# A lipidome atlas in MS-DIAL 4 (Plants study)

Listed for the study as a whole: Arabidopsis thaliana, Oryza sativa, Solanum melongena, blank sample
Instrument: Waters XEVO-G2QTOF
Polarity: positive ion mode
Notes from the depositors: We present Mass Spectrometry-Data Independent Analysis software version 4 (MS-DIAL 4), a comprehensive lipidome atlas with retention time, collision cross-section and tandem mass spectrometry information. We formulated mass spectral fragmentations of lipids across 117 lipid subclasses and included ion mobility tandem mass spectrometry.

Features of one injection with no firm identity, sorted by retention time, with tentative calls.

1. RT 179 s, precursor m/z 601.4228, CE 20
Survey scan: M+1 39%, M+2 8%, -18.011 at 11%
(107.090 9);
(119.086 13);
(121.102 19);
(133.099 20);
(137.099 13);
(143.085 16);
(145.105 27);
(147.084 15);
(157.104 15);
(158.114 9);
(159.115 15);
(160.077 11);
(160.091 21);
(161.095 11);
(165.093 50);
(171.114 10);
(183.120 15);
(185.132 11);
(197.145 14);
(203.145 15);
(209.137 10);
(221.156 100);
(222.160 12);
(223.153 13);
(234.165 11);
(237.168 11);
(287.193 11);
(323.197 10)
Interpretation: Ion formula C40H57O4+; adduct and structure open. A better scan would help confirm this. Much of the strong signal is not assigned to this ion.

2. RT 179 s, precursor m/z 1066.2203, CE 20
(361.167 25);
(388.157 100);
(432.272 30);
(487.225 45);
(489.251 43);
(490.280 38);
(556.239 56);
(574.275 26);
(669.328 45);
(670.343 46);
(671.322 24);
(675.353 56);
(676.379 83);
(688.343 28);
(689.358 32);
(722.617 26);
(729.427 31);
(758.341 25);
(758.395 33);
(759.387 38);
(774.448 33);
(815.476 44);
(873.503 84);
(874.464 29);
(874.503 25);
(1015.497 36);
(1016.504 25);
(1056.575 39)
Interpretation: Likely multiply charged ion. Another ion of the same compound would help confirm this. (p = 0.90) The spectrum may be mixed.

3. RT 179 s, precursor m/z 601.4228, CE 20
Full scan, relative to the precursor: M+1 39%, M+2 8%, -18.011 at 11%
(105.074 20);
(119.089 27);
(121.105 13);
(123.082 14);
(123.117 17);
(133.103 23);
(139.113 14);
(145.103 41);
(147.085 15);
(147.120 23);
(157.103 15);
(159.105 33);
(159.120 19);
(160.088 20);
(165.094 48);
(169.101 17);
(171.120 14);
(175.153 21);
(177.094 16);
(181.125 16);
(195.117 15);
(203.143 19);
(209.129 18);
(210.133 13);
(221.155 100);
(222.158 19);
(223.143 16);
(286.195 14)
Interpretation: Ion formula C40H57O4+; adduct and structure open. A better scan would help confirm this. Much of the strong signal is not assigned to this ion.

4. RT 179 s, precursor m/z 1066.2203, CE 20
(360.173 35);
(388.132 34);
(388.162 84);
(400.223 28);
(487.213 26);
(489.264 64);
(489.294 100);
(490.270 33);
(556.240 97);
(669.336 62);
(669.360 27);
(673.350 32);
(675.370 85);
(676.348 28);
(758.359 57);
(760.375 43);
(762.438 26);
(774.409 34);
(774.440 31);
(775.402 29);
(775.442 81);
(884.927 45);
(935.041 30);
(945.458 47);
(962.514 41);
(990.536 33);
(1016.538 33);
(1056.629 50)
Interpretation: Likely multiply charged ion. Another ion of the same compound would help confirm this. (p = 0.90) The spectrum may be mixed.

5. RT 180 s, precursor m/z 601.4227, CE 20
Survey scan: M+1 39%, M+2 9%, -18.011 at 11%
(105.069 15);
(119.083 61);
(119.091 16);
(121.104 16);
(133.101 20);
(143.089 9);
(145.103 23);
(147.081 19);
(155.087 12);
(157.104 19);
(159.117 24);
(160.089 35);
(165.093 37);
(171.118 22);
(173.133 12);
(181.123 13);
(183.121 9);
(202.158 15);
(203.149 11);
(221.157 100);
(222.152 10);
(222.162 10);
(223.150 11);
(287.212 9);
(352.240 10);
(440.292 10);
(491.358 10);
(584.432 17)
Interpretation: Ion formula probably C40H57O4+. Much of the strong signal is not assigned to this ion.

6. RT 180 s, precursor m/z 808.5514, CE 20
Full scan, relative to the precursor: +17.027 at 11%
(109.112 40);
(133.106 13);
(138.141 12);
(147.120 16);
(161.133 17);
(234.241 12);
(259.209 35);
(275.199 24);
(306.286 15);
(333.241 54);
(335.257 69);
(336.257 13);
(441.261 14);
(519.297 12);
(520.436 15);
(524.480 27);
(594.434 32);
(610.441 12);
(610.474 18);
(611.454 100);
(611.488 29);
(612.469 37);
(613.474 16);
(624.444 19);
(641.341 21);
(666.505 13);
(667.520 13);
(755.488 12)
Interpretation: Ion formula probably C45H79NO9P+. A better scan would help confirm this.

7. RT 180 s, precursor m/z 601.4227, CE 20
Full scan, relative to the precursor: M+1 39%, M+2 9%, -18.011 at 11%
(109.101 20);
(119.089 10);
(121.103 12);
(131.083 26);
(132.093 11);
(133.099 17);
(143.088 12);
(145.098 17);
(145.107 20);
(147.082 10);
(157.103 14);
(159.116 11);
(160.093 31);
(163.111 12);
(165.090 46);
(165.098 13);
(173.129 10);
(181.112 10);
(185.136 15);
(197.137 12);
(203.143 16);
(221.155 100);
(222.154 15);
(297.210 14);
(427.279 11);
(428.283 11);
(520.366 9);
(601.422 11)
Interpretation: Ion formula probably C40H57O4+. Much of the strong signal is not assigned to this ion.

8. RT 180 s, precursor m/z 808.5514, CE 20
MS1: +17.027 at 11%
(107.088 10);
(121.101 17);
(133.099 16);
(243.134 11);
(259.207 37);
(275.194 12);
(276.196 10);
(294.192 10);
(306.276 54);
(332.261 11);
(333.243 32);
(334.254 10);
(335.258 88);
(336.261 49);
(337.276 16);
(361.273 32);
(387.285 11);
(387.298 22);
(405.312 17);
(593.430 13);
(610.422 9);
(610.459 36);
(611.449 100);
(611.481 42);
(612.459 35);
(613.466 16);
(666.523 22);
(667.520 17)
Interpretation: Ion formula probably C45H79NO9P+. A better scan would help confirm this. (p = 0.76).
Fragment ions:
  667.520 = C43H72O3P+
  666.523 = C39H73NO5P+
  610.422 = C34H61NO6P+
  593.430 = C35H62O5P+
  361.273 = C23H37O3+
  335.258 = C21H35O3+
  334.254 = C24H32N+
  333.243 = C21H33O3+
  332.261 = C21H34NO2+
  306.276 = C20H36NO+
  294.192 = C13H28NO6+
  276.196 = C17H26NO2+
  259.207 = C18H27O+
  243.134 = C9H24O5P+

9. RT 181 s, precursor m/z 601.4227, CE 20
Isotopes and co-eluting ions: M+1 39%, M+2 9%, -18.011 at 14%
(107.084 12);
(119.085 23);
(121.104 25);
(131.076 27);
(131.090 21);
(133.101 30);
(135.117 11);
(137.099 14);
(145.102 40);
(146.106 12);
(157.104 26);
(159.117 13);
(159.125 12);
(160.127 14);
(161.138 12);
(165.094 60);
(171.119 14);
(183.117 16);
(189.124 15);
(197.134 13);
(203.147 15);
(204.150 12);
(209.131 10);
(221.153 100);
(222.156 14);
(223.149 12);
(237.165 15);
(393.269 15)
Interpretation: Ion formula C40H57O4+; adduct and structure open. A better scan would help confirm this.

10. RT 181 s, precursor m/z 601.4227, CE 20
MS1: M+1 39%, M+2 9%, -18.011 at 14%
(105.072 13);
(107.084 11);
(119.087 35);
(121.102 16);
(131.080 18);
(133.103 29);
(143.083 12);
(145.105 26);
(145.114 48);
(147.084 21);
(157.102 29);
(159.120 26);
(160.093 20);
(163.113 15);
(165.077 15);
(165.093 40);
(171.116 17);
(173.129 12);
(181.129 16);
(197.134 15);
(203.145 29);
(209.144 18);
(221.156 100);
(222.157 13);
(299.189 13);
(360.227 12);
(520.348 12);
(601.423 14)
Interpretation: Ion formula C40H57O4+; adduct and structure open. A better scan would help confirm this. Much of the strong signal is not assigned to this ion.

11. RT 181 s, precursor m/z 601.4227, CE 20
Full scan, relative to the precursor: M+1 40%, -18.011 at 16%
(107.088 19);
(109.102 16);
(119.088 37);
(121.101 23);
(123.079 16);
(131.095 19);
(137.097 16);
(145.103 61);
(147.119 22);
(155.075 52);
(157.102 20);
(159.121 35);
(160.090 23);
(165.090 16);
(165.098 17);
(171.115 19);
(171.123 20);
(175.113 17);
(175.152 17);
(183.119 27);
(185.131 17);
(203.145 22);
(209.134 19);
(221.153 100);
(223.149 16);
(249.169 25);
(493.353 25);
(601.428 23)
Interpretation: Ion formula C40H57O4+; adduct and structure open. A better scan would help confirm this. Much of the strong signal is not assigned to this ion.

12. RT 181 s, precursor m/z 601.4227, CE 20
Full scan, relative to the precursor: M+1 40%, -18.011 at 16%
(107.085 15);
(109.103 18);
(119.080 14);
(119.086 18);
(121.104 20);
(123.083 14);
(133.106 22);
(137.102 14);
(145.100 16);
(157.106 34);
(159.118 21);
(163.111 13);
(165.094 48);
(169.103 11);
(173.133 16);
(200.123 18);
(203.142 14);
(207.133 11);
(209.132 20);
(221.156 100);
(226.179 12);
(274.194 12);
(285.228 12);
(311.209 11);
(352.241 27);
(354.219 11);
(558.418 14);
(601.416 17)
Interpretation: Ion formula probably C40H57O4+. Much of the strong signal is not assigned to this ion.

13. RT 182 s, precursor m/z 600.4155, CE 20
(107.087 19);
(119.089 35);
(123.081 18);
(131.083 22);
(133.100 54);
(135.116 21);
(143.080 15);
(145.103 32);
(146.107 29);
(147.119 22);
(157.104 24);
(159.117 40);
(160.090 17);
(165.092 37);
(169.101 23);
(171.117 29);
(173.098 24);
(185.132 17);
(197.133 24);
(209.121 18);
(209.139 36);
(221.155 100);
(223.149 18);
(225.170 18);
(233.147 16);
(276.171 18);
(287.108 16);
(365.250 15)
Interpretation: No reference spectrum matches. No formula scored well. Small ions: 171.117 C13H15+, 169.101 C13H13+, 159.117 C12H15+.

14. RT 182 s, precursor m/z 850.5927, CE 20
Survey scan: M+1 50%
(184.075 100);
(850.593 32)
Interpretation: Probably PC 40:6;O, C48H84NO9P, as [M+H]+. (p = 0.84).
Fragment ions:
  850.593 = C48H85NO9P+ (precursor)
  184.075 = C12H10NO+

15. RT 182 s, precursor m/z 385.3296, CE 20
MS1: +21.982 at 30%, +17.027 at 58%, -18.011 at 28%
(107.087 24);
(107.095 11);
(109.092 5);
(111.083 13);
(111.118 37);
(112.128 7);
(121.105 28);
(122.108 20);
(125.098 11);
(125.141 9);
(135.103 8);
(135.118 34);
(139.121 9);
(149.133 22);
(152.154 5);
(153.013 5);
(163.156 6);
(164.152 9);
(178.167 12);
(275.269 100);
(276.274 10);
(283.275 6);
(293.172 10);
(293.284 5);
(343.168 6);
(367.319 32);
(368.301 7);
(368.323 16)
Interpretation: Ion formula probably C23H45O4+. Much of the strong signal is not assigned to this ion.

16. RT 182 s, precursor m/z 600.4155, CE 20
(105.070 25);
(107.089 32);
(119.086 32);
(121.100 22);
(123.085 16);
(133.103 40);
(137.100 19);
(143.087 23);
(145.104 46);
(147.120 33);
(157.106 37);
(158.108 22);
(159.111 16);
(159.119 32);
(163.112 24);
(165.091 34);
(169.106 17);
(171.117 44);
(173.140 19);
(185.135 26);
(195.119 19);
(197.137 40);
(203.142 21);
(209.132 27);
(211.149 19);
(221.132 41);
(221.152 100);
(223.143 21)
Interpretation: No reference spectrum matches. No formula scored well. Small ions: 171.117 C13H15+, 119.086 C9H11+, 105.070 C8H9+.

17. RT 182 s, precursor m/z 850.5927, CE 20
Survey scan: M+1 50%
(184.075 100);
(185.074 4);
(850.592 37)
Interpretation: Likely formula C48H84NO9P ([M+H]+, ion C48H85NO9P+). Class: Glycerophospholipids. (p = 0.88)

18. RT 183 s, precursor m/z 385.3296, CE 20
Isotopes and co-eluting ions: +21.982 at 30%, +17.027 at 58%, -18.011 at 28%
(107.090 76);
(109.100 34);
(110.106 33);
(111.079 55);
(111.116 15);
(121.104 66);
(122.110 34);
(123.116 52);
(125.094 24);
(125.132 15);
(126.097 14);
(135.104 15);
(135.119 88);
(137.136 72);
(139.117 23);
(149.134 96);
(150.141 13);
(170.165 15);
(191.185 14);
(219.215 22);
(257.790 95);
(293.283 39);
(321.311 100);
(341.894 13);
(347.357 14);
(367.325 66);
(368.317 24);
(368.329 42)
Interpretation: Ion formula C23H45O4+; adduct and structure open. Much of the strong signal is not assigned to this ion.

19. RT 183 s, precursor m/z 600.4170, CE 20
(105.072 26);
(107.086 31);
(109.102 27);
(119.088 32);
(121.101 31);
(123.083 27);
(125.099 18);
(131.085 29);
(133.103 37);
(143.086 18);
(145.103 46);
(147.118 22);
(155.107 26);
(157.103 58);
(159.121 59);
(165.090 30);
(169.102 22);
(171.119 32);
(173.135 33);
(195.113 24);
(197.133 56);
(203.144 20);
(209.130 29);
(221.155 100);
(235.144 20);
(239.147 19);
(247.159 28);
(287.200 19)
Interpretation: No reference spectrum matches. No formula scored well. Small ions: 169.102 C13H13+, 155.107 C9H15O2+, 143.086 C11H11+, 109.102 C8H13+, 107.086 C8H11+.
